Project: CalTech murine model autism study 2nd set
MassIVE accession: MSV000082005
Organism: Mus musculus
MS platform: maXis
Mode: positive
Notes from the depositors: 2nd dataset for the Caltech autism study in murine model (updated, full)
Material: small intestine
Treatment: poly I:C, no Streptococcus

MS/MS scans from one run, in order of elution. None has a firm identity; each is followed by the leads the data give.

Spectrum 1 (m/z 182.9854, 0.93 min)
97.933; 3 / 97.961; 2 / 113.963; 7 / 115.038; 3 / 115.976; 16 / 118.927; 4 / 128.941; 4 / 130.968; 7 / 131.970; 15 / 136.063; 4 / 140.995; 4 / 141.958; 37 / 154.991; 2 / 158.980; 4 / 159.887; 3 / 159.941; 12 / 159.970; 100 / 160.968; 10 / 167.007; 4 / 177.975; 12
Likely inorganic or metal-containing ion. (p = 0.80)

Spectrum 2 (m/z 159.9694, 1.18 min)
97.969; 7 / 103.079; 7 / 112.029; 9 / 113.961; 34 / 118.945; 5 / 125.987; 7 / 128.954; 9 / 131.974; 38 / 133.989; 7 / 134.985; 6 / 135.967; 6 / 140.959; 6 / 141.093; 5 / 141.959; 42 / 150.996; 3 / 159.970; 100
Likely inorganic or metal-containing ion. (p = 0.80)

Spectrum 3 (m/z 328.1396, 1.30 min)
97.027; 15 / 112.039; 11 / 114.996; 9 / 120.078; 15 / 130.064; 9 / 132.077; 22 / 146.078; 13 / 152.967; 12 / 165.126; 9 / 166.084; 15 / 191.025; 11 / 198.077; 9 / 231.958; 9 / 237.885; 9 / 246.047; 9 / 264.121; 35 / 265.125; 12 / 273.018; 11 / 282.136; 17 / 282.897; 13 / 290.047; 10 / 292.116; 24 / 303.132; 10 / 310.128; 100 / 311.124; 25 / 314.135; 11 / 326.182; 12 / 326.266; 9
Best ion formula, uncertain: C15H22NO7+. (p = 0.68).
Fragment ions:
  112.039 = C5H6NO2+
  165.126 = C11H17O+
  198.077 = C9H12NO4+
  310.128 = C15H20NO6+ (loss of H2O)

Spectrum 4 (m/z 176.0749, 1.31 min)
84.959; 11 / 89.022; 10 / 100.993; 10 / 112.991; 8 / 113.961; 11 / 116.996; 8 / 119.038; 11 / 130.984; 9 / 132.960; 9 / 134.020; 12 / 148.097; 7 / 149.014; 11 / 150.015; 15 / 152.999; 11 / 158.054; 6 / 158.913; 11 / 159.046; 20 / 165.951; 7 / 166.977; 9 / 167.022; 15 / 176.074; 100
Best ion formula, uncertain: C7H14NO2S+. This scan alone may not settle the call.

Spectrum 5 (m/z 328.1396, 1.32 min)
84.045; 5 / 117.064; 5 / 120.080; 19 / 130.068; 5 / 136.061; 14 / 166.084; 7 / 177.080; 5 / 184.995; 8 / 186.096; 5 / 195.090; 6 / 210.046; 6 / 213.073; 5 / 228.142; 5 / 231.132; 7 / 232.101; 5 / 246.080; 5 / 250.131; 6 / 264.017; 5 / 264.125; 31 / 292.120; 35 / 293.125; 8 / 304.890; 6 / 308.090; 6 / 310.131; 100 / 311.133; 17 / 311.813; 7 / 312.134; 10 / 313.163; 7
C15H22NO7+; most likely C15H21NO7 as [M+H]+. No structure assigned.

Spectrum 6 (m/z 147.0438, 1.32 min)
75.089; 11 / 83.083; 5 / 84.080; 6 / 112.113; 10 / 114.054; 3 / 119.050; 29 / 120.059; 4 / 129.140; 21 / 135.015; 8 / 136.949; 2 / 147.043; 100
Losses from the precursor: CO to 119.050. Fragments with one fitting formula: 84.080 C5H10N+. Possible markers: 84.080 (lysine or pipecolate immonium).

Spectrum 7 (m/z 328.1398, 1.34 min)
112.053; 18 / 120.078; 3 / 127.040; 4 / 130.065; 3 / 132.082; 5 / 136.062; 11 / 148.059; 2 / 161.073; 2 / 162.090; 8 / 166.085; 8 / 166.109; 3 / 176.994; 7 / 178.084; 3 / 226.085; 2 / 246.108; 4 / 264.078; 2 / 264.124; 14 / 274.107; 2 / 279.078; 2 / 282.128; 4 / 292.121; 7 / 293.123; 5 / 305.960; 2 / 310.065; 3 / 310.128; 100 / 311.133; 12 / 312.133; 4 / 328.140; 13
Best ion formula, uncertain: C15H22NO7+. (p = 0.82).
Fragment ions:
  132.082 = C9H10N+
  162.090 = C10H12NO+
  264.124 = C14H18NO4+ (loss of CH2O2 + H2O)
  310.128 = C15H20NO6+ (loss of H2O)
  328.140 = C15H22NO7+ (precursor)

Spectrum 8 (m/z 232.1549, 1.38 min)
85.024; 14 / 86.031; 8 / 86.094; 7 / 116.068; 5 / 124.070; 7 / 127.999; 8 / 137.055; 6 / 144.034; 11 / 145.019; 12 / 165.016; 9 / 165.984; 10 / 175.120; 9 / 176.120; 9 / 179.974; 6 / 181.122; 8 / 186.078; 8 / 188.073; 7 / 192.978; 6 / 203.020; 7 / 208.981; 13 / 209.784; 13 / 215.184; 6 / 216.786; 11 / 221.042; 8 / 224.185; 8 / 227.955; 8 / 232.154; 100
Ion formula C11H22NO4+; adduct and structure open. This scan alone may not settle the call.
